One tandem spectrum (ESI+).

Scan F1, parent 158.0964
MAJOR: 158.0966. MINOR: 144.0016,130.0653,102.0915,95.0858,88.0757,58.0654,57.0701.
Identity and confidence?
Tentative composition C11H12N+. This scan alone may not settle the call. RT = 675 s

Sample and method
MS platform: Q Exactive HF
Material: river surface water
Method: LC-HRMS Q Exactive HF, positive mode
Setting: river, Luxembourg monitoring
Extract: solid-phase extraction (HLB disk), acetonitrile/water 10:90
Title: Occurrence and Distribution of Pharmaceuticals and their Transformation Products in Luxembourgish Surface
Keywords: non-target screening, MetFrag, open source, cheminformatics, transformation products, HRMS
